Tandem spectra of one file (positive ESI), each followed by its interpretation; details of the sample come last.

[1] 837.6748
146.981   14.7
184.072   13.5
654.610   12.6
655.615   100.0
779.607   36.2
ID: The ion is C47H95N2NaO6P+. (p = 0.96). Retention 66.3 min.
Peak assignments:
- m/z 654.610 C42H81NNaO2+
- m/z 146.981 C2H5NaO4P+

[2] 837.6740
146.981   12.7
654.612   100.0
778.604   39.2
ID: Likely the lipid SM 42:1;O2 (C47H95N2O6P, [M+Na]+). (p = 0.83). Retention 66.4 min.
Peak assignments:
- m/z 778.604 C44H86NNaO6P+ loss of C3H9N
- m/z 146.981 C2H5NaO4P+

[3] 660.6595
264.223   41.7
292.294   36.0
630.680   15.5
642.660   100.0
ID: Tentative composition C44H86NO2+. A better scan would help confirm this. Retention 66.5 min.

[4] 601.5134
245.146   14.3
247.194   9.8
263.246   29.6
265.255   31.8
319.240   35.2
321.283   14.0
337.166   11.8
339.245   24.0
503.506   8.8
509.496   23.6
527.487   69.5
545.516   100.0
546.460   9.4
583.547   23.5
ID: Tentative composition C39H69O4+. A better scan would help confirm this. Some main peaks are unassigned, so the spectrum may be mixed. Retention 66.6 min.

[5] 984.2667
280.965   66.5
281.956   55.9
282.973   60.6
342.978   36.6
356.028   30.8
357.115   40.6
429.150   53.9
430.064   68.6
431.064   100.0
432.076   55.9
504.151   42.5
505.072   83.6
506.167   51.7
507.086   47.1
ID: Likely siloxane background ion. A better scan would help confirm this. (p = 0.93). Retention 66.7 min.

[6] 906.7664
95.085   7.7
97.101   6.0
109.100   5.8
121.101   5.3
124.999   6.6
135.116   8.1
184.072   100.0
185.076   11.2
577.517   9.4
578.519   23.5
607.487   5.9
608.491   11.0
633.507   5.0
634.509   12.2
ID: Low-mass fragments fit 135.116 C10H15+, 121.101 C9H13+, 109.100 C8H13+, 97.101 C7H13+, 95.085 C7H11+. No formula scored well. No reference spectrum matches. Retention 66.8 min.

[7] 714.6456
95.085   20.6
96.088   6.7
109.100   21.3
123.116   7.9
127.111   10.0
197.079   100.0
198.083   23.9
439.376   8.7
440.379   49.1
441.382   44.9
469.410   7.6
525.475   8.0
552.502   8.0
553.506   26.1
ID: Low-mass fragments fit 127.111 C8H15O+, 123.116 C9H15+, 109.100 C8H13+, 95.085 C7H11+. No formula scored well. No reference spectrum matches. Retention 66.9 min.

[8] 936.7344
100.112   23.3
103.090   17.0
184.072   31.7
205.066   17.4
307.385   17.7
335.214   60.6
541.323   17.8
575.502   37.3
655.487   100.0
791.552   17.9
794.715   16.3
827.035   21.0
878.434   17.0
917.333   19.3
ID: Tentative composition C55H103NO8P+. Retention 67.0 min.

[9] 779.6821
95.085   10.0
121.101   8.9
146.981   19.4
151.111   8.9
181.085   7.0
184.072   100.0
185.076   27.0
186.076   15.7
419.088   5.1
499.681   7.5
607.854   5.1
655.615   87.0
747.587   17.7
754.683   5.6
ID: Low-mass fragments fit 151.111 C10H15O+, 121.101 C9H13+, 95.085 C7H11+. No formula scored well. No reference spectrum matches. Retention 67.0 min.

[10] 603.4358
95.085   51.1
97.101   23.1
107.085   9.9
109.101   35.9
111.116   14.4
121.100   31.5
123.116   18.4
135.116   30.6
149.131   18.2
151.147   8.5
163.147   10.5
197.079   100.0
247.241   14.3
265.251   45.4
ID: Tentative composition C40H59O4+. (p = 0.59). Retention 67.0 min.
Peak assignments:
- m/z 265.251 C18H33O+
- m/z 247.241 C18H31+
- m/z 197.079 C10H13O4+
- m/z 163.147 C12H19+
- m/z 151.147 C11H19+
- m/z 149.131 C11H17+
- m/z 135.116 C10H15+
- m/z 123.116 C9H15+
- m/z 121.100 C9H13+
- m/z 111.116 C8H15+
- m/z 109.101 C8H13+
- m/z 107.085 C8H11+
- m/z 97.101 C7H13+
- m/z 95.085 C7H11+

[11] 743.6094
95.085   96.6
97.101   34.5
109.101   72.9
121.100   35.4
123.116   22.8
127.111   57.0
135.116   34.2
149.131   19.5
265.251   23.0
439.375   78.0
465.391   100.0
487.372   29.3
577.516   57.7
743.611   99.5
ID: Tentative composition C45H84NaO6+. (p = 0.52). Retention 67.1 min.
Peak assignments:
- m/z 743.611 C45H84NaO6+ precursor
- m/z 487.372 C29H52NaO4+
- m/z 265.251 C18H33O+
- m/z 149.131 C11H17+
- m/z 135.116 C10H15+
- m/z 127.111 C8H15O+
- m/z 123.116 C9H15+
- m/z 121.100 C9H13+
- m/z 109.101 C8H13+
- m/z 97.101 C7H13+
- m/z 95.085 C7H11+

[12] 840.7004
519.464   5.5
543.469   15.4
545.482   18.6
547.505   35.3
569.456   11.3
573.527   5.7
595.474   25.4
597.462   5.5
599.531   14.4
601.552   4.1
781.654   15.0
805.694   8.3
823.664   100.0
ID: Tentative composition C53H94NO6+. Retention 67.1 min.

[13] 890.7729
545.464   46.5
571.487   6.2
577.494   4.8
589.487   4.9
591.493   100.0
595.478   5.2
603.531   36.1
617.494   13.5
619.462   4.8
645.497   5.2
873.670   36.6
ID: Tentative composition C55H104NO7+. (p = 0.53). Retention 67.2 min.
Peak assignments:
- m/z 603.531 C39H71O4+
- m/z 591.493 C37H67O5+
- m/z 571.487 C34H67O6+

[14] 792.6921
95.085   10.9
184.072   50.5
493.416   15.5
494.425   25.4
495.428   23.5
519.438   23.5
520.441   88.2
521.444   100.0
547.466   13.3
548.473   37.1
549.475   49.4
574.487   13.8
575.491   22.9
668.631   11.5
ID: Low-mass fragments fit 95.085 C7H11+. No formula scored well. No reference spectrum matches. Retention 67.2 min.

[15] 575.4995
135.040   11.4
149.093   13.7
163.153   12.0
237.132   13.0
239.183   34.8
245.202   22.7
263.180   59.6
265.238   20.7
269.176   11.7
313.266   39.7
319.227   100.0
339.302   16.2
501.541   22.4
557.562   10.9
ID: The ion is C37H67O4+. A better scan would help confirm this. Retention 67.2 min.

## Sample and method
Organism: Mus musculus
This injection: strain: C57BL/6J; method: LC-MS/MS lipidomics, HSS T3 column, Velos Orbitrap, positive mode; material: lung
Project: Lipidomics reveals dramatic lipid compositional changes in the maturing postnatal lung
MassIVE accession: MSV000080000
